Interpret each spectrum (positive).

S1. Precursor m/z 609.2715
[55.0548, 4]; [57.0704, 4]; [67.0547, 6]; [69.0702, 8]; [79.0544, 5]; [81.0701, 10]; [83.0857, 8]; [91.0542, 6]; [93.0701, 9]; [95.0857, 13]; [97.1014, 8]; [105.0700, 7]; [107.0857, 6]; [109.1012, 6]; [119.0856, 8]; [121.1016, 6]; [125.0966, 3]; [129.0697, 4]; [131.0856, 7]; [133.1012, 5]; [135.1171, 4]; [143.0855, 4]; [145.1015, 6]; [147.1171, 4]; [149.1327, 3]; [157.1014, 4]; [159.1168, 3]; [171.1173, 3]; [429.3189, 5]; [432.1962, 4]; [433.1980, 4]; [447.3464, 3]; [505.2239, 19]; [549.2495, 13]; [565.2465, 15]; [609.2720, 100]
Losses from the precursor: C2H4O2 to 549.2495. Small ions: 171.1173 C13H15+, 159.1168 C12H15+, 157.1014 C12H13+, 149.1327 C11H17+, 147.1171 C11H15+, 145.1015 C11H13+, 143.0855 C11H11+, 135.1171 C10H15+, 133.1012 C10H13+, 131.0856 C10H11+, 129.0697 C10H9+, 125.0966 C8H13O+, 121.1016 C9H13+, 119.0856 C9H11+, 109.1012 C8H13+, 107.0857 C8H11+, 105.0700 C8H9+, 97.1014 C7H13+, 95.0857 C7H11+, 93.0701 C7H9+, 91.0542 C7H7+, 83.0857 C6H11+, 81.0701 C6H9+, 79.0544 C6H7+, 69.0702 C5H9+, 67.0547 C5H7+, 57.0704 C4H9+, 55.0548 C4H7+. Formula candidates: C34H41O10+ 0.11. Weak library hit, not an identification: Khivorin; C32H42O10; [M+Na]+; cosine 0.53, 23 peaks. Retention time: 4.6 min.

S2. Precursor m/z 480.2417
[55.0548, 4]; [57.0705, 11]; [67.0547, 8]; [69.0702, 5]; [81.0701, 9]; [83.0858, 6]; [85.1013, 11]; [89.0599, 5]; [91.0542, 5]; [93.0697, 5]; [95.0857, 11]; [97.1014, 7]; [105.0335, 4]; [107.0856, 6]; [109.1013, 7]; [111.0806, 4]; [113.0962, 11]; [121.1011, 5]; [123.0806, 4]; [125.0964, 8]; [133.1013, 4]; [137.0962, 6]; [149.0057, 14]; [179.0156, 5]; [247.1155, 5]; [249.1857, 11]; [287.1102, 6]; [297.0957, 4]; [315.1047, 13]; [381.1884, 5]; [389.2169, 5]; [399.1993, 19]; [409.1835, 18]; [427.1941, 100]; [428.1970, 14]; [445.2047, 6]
Small ions: 109.1013 C8H13+, 107.0856 C8H11+, 97.1014 C7H13+, 95.0857 C7H11+, 93.0697 C7H9+, 85.1013 C6H13+, 83.0858 C6H11+, 81.0701 C6H9+, 67.0547 C5H7+, 57.0705 C4H9+. Formula candidates: C25H38NO6S+ 0.29. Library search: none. Retention time: 4.6 min.

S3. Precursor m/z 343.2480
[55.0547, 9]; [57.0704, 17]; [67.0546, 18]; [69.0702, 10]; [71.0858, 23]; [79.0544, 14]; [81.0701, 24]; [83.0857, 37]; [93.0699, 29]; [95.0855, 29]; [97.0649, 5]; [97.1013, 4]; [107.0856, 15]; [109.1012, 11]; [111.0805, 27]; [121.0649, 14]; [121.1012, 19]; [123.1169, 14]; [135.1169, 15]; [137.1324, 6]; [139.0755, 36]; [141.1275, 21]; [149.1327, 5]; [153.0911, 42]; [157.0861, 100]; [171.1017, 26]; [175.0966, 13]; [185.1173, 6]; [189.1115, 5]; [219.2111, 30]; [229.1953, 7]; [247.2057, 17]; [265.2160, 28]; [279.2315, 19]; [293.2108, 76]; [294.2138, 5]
Ion formula probably C19H35O5+. Confidence 0.61. Retention time: 4.6 min.
Annotated peaks: 293.2108: C18H29O3+ (loss of CH6O2); 279.2315: C18H31O2+ (loss of CH2O2 + H2O); 265.2160: C17H29O2+ (loss of C2H6O3); 247.2057: C17H27O+ (loss of C2H8O4); 229.1953: C17H25+; 219.2111: C16H27+; 189.1115: C9H17O4+; 185.1173: C10H17O3+; 175.0966: C8H15O4+; 171.1017: C9H15O3+; 157.0861: C8H13O3+; 153.0911: C9H13O2+; 149.1327: C11H17+; 141.1275: C9H17O+; 139.0755: C8H11O2+; 137.1324: C10H17+; 135.1169: C10H15+; 123.1169: C9H15+; 121.1012: C9H13+; 121.0649: C8H9O+; 111.0805: C7H11O+; 109.1012: C8H13+; 107.0856: C8H11+; 97.1013: C7H13+; 97.0649: C6H9O+; 95.0855: C7H11+; 93.0699: C7H9+; 83.0857: C6H11+; 81.0701: C6H9+; 79.0544: C6H7+; 71.0858: C5H11+; 69.0702: C5H9+; 67.0546: C5H7+; 57.0704: C4H9+; 55.0547: C4H7+

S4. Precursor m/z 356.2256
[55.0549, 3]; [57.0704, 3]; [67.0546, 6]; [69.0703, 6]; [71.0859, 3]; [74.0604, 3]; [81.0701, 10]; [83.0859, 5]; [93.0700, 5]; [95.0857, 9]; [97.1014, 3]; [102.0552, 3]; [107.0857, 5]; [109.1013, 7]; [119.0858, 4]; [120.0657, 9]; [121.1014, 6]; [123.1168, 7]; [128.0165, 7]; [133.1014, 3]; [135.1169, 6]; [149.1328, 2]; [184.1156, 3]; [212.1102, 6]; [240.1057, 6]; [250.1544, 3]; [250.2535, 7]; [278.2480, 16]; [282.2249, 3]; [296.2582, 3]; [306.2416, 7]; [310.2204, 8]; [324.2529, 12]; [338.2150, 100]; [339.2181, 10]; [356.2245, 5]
Likely formula C19H33NO3S ([M+H]+, ion C19H34NO3S+). Confidence 0.88. Retention time: 4.6 min.
Annotated peaks: 356.2245: precursor; 338.2150: C19H32NO2S+ (loss of H2O); 324.2529: C19H34NO3+ (loss of S); 310.2204: C18H32NOS+ (loss of CH2O2); 306.2416: C19H32NO2+ (loss of H2OS); 278.2480: C18H32NO+ (loss of CH2O2S); 250.2535: C17H32N+; 240.1057: C12H18NO2S+; 212.1102: C11H18NOS+; 135.1169: C10H15+; 128.0165: C5H6NOS+; 123.1168: C9H15+; 121.1014: C9H13+; 120.0657: C4H10NO3+; 109.1013: C8H13+; 107.0857: C8H11+; 95.0857: C7H11+; 93.0700: C7H9+; 83.0859: C6H11+; 81.0701: C6H9+; 69.0703: C5H9+; 67.0546: C5H7+

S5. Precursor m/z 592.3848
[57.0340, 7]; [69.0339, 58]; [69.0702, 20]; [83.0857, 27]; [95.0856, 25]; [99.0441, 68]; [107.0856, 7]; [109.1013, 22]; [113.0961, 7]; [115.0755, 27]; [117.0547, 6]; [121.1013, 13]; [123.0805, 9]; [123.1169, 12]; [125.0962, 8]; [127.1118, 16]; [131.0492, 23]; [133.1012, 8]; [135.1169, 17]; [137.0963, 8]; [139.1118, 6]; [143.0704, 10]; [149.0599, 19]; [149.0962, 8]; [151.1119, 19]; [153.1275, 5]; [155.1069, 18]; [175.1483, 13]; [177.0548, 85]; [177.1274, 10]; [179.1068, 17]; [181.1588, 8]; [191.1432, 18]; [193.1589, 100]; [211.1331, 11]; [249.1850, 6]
Small ions: 135.1169 C10H15+, 133.1012 C10H13+, 123.1169 C9H15+, 121.1013 C9H13+, 117.0547 C5H9O3+, 109.1013 C8H13+, 107.0856 C8H11+, 95.0856 C7H11+, 83.0857 C6H11+, 69.0702 C5H9+, 69.0339 C4H5O+, 57.0340 C3H5O+. Formula candidates: C33H54NO8+ 0.44. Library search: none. Retention time: 4.7 min.

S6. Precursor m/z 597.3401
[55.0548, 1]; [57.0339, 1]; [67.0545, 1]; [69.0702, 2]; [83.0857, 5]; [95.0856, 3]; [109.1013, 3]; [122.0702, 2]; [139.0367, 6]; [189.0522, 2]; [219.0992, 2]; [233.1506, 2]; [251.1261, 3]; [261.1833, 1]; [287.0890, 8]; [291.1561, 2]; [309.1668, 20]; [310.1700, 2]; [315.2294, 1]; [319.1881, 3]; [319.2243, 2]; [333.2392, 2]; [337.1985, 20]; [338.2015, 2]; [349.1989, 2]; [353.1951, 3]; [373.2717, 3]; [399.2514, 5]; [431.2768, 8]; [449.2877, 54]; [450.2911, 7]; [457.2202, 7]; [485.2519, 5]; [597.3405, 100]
Ion formula probably C33H50NaO8+. Confidence 0.59. Retention time: 4.7 min.
Annotated peaks: 597.3405: precursor; 431.2768: C24H40NaO5+; 373.2717: C22H38NaO3+; 337.1985: C17H30NaO5+; 319.1881: C17H28NaO4+; 309.1668: C15H26NaO5+; 291.1561: C15H24NaO4+; 287.0890: C14H16NaO5+; 251.1261: C12H20NaO4+; 233.1506: C13H22NaO2+; 139.0367: C5H8NaO3+; 109.1013: C8H13+; 95.0856: C7H11+; 83.0857: C6H11+

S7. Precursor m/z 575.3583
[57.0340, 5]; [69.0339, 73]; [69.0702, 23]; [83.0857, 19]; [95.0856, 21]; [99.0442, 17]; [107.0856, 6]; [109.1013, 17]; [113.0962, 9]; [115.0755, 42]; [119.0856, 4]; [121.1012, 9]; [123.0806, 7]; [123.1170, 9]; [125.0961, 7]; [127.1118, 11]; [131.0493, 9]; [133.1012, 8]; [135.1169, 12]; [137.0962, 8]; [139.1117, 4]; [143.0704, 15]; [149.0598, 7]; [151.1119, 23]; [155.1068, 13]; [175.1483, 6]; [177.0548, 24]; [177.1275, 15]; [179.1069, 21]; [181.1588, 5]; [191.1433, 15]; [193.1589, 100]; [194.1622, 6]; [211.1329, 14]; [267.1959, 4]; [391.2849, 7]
Small ions: 135.1169 C10H15+, 133.1012 C10H13+, 123.1170 C9H15+, 121.1012 C9H13+, 109.1013 C8H13+, 107.0856 C8H11+, 95.0856 C7H11+, 83.0857 C6H11+, 69.0702 C5H9+, 69.0339 C4H5O+, 57.0340 C3H5O+. Formula candidates: C33H51O8+ 0.34. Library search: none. Retention time: 4.7 min.

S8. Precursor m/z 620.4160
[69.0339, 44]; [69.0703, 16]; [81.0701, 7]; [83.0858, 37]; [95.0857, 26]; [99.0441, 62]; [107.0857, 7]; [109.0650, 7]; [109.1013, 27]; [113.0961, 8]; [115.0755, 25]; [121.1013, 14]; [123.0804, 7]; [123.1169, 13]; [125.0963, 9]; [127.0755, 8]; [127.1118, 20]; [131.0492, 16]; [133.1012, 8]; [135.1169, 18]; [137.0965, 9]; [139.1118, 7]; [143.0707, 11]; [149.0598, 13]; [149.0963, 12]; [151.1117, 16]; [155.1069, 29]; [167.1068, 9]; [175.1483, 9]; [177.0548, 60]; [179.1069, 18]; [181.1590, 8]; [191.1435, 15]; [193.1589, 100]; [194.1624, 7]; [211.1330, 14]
Small ions: 135.1169 C10H15+, 133.1012 C10H13+, 123.1169 C9H15+, 121.1013 C9H13+, 109.1013 C8H13+, 107.0857 C8H11+, 95.0857 C7H11+, 83.0858 C6H11+, 81.0701 C6H9+, 69.0703 C5H9+, 69.0339 C4H5O+. Formula candidates: C35H58NO8+ 0.38. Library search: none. Retention time: 4.7 min.

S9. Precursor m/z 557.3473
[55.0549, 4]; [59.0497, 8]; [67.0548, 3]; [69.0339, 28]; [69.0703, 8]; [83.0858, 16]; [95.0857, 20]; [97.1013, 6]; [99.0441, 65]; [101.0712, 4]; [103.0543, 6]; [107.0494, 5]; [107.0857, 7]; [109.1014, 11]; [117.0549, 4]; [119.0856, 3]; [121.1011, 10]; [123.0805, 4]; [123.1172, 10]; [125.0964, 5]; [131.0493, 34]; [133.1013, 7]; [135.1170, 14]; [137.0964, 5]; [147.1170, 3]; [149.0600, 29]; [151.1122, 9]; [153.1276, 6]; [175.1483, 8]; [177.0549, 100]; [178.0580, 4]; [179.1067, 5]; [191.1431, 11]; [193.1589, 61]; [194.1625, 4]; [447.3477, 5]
Small ions: 135.1170 C10H15+, 133.1013 C10H13+, 123.1172 C9H15+, 121.1011 C9H13+, 109.1014 C8H13+, 107.0857 C8H11+, 103.0543 C8H7+, 97.1013 C7H13+, 95.0857 C7H11+, 83.0858 C6H11+, 69.0703 C5H9+, 69.0339 C4H5O+, 59.0497 C3H7O+. Formula candidates: C33H49O7+ 0.42. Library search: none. Retention time: 4.7 min.

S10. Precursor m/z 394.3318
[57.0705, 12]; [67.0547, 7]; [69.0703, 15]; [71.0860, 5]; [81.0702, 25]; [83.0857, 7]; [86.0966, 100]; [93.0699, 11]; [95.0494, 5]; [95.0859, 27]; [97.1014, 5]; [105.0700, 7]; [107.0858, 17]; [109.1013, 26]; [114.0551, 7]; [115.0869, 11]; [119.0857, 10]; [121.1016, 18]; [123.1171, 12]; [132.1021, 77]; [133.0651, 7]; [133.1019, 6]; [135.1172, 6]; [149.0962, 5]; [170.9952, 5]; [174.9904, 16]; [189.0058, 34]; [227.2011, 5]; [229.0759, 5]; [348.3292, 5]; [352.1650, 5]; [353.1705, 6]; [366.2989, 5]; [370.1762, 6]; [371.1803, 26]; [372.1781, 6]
A weak lead: FA 18:2 amide of leucine, C24H43NO3, [M+H]+. Confidence 0.58. Retention time: 4.7 min.
Annotated peaks: 366.2989: C22H40NO3+ (loss of C2H4); 227.2011: C14H27O2+; 149.0962: C10H13O+; 135.1172: C10H15+; 133.1019: C10H13+; 133.0651: C9H9O+; 132.1021: C6H14NO2+; 123.1171: C9H15+; 121.1016: C9H13+; 119.0857: C9H11+; 114.0551: C5H8NO2+; 109.1013: C8H13+; 107.0858: C8H11+; 105.0700: C8H9+; 97.1014: C7H13+; 95.0859: C7H11+; 95.0494: C6H7O+; 93.0699: C7H9+; 86.0966: C5H12N+; 83.0857: C6H11+; 81.0702: C6H9+; 71.0860: C5H11+; 69.0703: C5H9+; 67.0547: C5H7+; 57.0705: C4H9+

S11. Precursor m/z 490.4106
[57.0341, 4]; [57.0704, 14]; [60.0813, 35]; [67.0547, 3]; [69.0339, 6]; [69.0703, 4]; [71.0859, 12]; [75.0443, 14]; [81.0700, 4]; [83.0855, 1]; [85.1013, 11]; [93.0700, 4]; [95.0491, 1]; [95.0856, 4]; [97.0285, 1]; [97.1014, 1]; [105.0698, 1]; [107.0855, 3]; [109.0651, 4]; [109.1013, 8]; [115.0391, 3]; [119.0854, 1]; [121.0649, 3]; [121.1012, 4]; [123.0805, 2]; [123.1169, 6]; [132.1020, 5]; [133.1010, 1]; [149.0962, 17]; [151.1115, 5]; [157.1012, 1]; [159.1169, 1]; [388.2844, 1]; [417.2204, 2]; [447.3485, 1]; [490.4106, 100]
Formula candidates: C27H56NO6+ 0.77. Under C27H56NO6+: peaks explained: 151.1115 C10H15O+, 149.0962 C10H13O+, 123.1169 C9H15+, 123.0805 C8H11O+, 121.1012 C9H13+, 121.0649 C8H9O+, 115.0391 C5H7O3+, 109.1013 C8H13+, 109.0651 C7H9O+, 107.0855 C8H11+, 95.0856 C7H11+, 93.0700 C7H9+, 85.1013 C6H13+, 81.0700 C6H9+, 75.0443 C3H7O2+, 71.0859 C5H11+, 69.0703 C5H9+, 69.0339 C4H5O+, 67.0547 C5H7+, 57.0704 C4H9+, 57.0341 C3H5O+. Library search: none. Retention time: 4.7 min.

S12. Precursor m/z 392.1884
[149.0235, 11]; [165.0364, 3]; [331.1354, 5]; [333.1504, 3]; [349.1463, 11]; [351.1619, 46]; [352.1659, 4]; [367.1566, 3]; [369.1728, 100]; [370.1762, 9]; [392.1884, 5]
Ion formula probably C21H30NO4S+. The call may need more than this one scan. Some main peaks are unassigned, so the spectrum may be mixed. Retention time: 4.7 min.

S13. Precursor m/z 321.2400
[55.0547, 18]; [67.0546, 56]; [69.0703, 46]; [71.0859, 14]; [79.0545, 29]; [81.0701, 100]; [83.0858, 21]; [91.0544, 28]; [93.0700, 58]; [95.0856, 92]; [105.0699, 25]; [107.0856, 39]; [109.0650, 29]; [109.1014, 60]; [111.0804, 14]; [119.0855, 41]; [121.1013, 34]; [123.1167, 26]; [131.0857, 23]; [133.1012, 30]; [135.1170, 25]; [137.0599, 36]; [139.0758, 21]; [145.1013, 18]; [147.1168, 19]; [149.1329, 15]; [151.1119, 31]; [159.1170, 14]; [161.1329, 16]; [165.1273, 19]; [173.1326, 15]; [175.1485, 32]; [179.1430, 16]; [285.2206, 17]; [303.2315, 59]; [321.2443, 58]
Ion formula C20H33O3+; adduct and structure open. This scan alone may not settle the call. Confidence 0.95. Retention time: 4.8 min.
Annotated peaks: 321.2443: precursor; 303.2315: C20H31O2+ (loss of H2O); 285.2206: C20H29O+ (loss of 2 H2O); 179.1430: C12H19O+; 175.1485: C13H19+; 173.1326: C13H17+; 165.1273: C11H17O+; 161.1329: C12H17+; 159.1170: C12H15+; 151.1119: C10H15O+; 149.1329: C11H17+; 147.1168: C11H15+; 145.1013: C11H13+; 139.0758: C8H11O2+; 137.0599: C8H9O2+; 135.1170: C10H15+; 133.1012: C10H13+; 131.0857: C10H11+; 123.1167: C9H15+; 121.1013: C9H13+; 119.0855: C9H11+; 111.0804: C7H11O+; 109.1014: C8H13+; 109.0650: C7H9O+; 107.0856: C8H11+; 105.0699: C8H9+; 95.0856: C7H11+; 93.0700: C7H9+; 91.0544: C7H7+; 83.0858: C6H11+; 81.0701: C6H9+; 79.0545: C6H7+; 71.0859: C5H11+; 69.0703: C5H9+; 67.0546: C5H7+; 55.0547: C4H7+

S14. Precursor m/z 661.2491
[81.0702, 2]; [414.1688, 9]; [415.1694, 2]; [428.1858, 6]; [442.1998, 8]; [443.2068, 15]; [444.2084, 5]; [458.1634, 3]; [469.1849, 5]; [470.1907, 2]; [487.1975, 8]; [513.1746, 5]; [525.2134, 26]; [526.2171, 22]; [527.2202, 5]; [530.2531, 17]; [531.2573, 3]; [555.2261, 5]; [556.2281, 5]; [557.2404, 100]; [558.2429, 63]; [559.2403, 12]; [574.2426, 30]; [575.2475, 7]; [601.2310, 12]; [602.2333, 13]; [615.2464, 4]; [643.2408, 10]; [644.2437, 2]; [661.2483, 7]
Losses from the precursor: H2O to 643.2408, C2H4O2 to 601.2310. No confident formula. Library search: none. Retention time: 4.9 min.

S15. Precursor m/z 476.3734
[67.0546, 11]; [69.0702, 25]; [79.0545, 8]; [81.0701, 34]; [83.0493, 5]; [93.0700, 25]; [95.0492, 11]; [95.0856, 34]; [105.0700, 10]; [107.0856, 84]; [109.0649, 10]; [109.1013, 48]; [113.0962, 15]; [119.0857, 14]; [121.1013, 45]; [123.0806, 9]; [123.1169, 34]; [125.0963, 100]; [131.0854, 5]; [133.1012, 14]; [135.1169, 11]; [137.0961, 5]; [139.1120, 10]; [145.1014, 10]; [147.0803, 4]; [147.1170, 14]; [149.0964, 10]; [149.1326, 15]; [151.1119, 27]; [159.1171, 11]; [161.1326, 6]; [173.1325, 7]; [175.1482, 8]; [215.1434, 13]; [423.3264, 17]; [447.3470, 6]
Likely formula C29H46O4 ([M+NH4]+, ion C29H50NO4+). Confidence 0.82. Retention time: 4.9 min.
Annotated peaks: 447.3470: C28H47O4+ (loss of CH3N); 423.3264: C29H43O2+ (loss of 2 H2O + NH3); 215.1434: C15H19O+; 175.1482: C13H19+; 173.1325: C13H17+; 161.1326: C12H17+; 159.1171: C12H15+; 151.1119: C10H15O+; 149.1326: C11H17+; 149.0964: C10H13O+; 147.1170: C11H15+; 147.0803: C10H11O+; 145.1014: C11H13+; 139.1120: C9H15O+; 137.0961: C9H13O+; 135.1169: C10H15+; 133.1012: C10H13+; 131.0854: C10H11+; 125.0963: C8H13O+; 123.1169: C9H15+; 123.0806: C8H11O+; 121.1013: C9H13+; 119.0857: C9H11+; 113.0962: C7H13O+; 109.1013: C8H13+; 109.0649: C7H9O+; 107.0856: C8H11+; 105.0700: C8H9+; 95.0856: C7H11+; 95.0492: C6H7O+; 93.0700: C7H9+; 83.0493: C5H7O+; 81.0701: C6H9+; 79.0545: C6H7+; 69.0702: C5H9+; 67.0546: C5H7+

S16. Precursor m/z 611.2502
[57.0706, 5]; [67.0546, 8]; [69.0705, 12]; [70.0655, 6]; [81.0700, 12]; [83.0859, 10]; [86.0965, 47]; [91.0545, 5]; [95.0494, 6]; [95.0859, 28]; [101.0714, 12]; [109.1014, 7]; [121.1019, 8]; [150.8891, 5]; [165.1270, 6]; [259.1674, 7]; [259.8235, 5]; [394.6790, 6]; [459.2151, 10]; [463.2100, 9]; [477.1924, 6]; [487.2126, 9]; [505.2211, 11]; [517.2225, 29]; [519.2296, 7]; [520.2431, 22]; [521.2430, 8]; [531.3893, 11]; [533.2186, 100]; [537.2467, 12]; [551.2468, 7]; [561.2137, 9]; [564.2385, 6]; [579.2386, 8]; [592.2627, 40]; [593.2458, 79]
Likely formula C34H34N4O7 ([M+H]+, ion C34H35N4O7+). Likely class: Tetrapyrroles and derivatives. Confidence 0.84. Retention time: 5.0 min.
Annotated peaks: 561.2137: C33H29N4O5+ (loss of CH6O2); 533.2186: C32H29N4O4+ (loss of C2H6O3); 463.2100: C28H31O6+; 165.1270: C11H17O+; 121.1019: C9H13+; 109.1014: C8H13+; 101.0714: C4H9N2O+; 95.0859: C7H11+; 95.0494: C6H7O+; 91.0545: C7H7+; 86.0965: C5H12N+; 83.0859: C6H11+; 81.0700: C6H9+; 70.0655: C4H8N+; 69.0705: C5H9+; 67.0546: C5H7+; 57.0706: C4H9+
Ranked candidates for C34H34N4O7 [M+H]+: C=Cc1c(C)c2cc3[nH]c(cc4nc(cc5nc(cc1[nH]2)C(C(O)O)=C5CCC(=O)O)C(CCC(=O)O)=C4C)c(CO)c3C=C (13%); C=CC1=C(C)C2=NC1=CC1=NC(=C(CC)C1=CO)C=c1[nH]c(c(C(=O)O)c1C)=C(CC(=O)O)C1=NC(=C2)C(C)C1CCC(=O)O (9%); none of these (78%)

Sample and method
Source given for the study: environmental samples
Mass spectrometer: Q Exactive
Preparation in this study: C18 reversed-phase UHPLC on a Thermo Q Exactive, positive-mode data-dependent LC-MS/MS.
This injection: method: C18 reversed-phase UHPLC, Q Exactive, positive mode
Data set: EMP 500 Metabolomics
